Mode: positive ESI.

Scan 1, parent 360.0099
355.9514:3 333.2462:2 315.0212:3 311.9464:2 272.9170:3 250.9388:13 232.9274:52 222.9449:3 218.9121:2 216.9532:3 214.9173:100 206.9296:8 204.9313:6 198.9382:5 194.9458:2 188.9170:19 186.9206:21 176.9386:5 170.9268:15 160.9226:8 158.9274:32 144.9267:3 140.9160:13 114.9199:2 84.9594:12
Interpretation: Reads as inorganic or metal-containing ion. RT = 13 s

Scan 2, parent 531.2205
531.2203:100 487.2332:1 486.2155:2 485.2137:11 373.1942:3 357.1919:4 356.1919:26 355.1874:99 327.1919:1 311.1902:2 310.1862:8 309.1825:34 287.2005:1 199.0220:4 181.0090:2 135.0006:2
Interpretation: C26H36NaO10+; most likely C26H36O10 as [M+Na]+. No structure assigned. RT = 361 s.
Peaks:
355.1874: C20H28NaO4+
485.2137: C25H34NaO8+
531.2203: precursor

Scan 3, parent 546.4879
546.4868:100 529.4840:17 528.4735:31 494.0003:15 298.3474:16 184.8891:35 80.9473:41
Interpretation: Ion formula probably C35H64NO3+. A better scan would help confirm this. RT = 581 s

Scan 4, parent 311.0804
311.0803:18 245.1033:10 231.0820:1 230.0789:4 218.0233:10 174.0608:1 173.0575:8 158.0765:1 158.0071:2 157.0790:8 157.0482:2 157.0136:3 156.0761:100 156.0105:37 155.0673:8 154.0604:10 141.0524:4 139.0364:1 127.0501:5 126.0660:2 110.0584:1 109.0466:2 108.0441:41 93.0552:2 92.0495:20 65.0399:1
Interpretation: Likely Sulfadimethoxine, COc1cc(NS(=O)(=O)c2ccc(N)cc2)nc(OC)n1 (C12H14N4O4S, [M+H]+). RT = 269 s.
Peaks:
92.0495: C6H6N+ (*c1ccc(N)cc1)
108.0441: C6H6NO+
127.0501: C5H7N2O2+
154.0604: C6H8N3O2+ (*Nc1cc(OC)nc(OC)n1)
156.0105: C6H6NO2S+ (*S(=O)(=O)c1ccc(N)cc1)
156.0761: C6H10N3O2+ (*Nc1cc(OC)nc(OC)n1)
245.1033: C12H13N4O2+
311.0803: precursor
Possible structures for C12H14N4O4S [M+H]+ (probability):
Sulfadimethoxine, COc1cc(NS(=O)(=O)c2ccc(N)cc2)nc(OC)n1 0.79
sulphamoprine, COc1cc(OC)nc(NS(=O)(=O)c2ccc(N)cc2)n1 0.09
Sulfadoxine, COc1ncnc(NS(=O)(=O)c2ccc(N)cc2)c1OC 0.05
something else 0.07

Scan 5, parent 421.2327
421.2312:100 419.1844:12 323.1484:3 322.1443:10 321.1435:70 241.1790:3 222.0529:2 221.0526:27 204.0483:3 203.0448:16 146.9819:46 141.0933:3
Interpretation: Ion formula probably C18H39NaO7P+. The call may need more than this one scan. RT = 443 s.
Peaks:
146.9819: C2H5NaO4P+
241.1790: C14H25O3+
321.1435: C12H27NaO6P+
421.2312: precursor
Possible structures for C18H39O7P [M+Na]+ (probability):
Tri(butoxyethyl)phosphate, CCCCOCCOP(=O)(OCCOCCCC)OCCOCCCC 0.41
something else 0.59

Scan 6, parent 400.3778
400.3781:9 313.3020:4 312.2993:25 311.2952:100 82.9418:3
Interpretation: Ion formula C24H50NO3+; adduct and structure open. A better scan would help confirm this. RT = 498 s

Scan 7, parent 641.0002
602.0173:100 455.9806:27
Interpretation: Reads as inorganic or metal-containing ion. A better scan would help confirm this. RT = 11 s

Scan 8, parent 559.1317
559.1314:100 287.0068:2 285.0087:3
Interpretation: Reads as siloxane background ion. A better scan would help confirm this. RT = 541 s

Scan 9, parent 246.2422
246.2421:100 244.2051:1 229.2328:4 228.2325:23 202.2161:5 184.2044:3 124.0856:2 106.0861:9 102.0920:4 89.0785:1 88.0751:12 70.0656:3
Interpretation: Ion formula C14H32NO2+; adduct and structure open. RT = 307 s

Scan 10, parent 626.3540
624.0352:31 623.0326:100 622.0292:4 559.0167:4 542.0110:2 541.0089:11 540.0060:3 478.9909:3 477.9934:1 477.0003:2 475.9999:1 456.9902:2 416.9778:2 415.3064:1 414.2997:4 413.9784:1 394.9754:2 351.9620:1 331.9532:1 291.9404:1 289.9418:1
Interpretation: Ion formula C32H52NO11+; adduct and structure open. Some main peaks are unassigned, so the spectrum may be mixed. RT = 325 s

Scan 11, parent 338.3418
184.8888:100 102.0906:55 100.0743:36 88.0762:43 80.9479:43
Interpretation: Ion formula probably C22H44NO+. The call may need more than this one scan. Some main peaks are unassigned, so the spectrum may be mixed. RT = 618 s

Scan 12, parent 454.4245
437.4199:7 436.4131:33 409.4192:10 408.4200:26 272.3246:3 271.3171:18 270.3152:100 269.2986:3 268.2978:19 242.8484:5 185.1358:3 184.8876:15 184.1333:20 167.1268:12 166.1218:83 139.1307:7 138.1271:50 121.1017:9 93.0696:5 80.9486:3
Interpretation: Tentatively 10-(octadecylamino)-10-oxodecanoic acid, CCCCCCCCCCCCCCCCCCNC(=O)CCCCCCCCC(=O)O or a related isomer (C28H55NO3, [M+H]+). RT = 584 s.
Peaks:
93.0696: C7H9+
121.1017: C9H13+
138.1271: C9H16N+
166.1218: C10H16NO+
184.1333: C10H18NO2+
268.2978: C18H38N+
270.3152: C18H40N+
408.4200: C27H54NO+
436.4131: C28H54NO2+
Possible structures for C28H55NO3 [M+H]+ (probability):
10-(octadecylamino)-10-oxodecanoic acid, CCCCCCCCCCCCCCCCCCNC(=O)CCCCCCCCC(=O)O 0.69
something else 0.31

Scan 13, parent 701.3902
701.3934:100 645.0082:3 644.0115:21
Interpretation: Ion formula probably C30H62NaO16+. This ion alone may not settle the call. RT = 248 s

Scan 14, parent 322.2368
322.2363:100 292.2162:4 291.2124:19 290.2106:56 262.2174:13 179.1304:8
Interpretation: Tentatively methyl 12-(5-hydroxy-6-methyl-2-pyridinyl)dodecanoate, COC(=O)CCCCCCCCCCCc1ccc(O)c(C)n1 or a related isomer (C19H31NO3, [M+H]+). RT = 322 s.
Peaks:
179.1304: C11H17NO+•
290.2106: C18H28NO2+
322.2363: precursor
Possible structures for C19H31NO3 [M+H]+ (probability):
methyl 12-(5-hydroxy-6-methyl-2-pyridinyl)dodecanoate, COC(=O)CCCCCCCCCCCc1ccc(O)c(C)n1 0.27
something else 0.73

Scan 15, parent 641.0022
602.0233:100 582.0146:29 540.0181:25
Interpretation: Reads as inorganic or metal-containing ion. A better scan would help confirm this. RT = 4 s

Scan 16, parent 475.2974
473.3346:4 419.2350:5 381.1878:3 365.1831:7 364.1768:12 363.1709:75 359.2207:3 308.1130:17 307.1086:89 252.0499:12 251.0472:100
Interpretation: C28H44O4P+; most likely C28H43O4P as [M+H]+. No structure assigned. RT = 513 s.
Peaks:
307.1086: C16H20O4P+
363.1709: C20H28O4P+
419.2350: C24H36O4P+
Possible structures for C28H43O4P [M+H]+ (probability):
bis(2,4-ditert-butylphenyl) hydrogen phosphate, CC(C)(C)c1ccc(OP(=O)(O)Oc2ccc(C(C)(C)C)cc2C(C)(C)C)c(C(C)(C)C)c1 0.30
bis(2,6-ditert-butylphenyl) hydrogen phosphate, CC(C)(C)c1cccc(C(C)(C)C)c1OP(=O)(O)Oc1c(C(C)(C)C)cccc1C(C)(C)C 0.07
CC(C)(C)CC(C)(C)c1ccc(OP(=O)(O)Oc2ccc(C(C)(C)CC(C)(C)C)cc2)cc1 0.04
bis(3,5-ditert-butylphenyl) hydrogen phosphate, CC(C)(C)c1cc(OP(=O)(O)Oc2cc(C(C)(C)C)cc(C(C)(C)C)c2)cc(C(C)(C)C)c1 0.03
something else 0.56

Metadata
Source: Homo sapiens
Instrument: maXis
Preparation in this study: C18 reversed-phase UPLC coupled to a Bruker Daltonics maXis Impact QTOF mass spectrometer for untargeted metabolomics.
Method: C18 RP-UPLC, Bruker maXis Impact
Study: ONR Fecal match - ONR Plasma match
Accession: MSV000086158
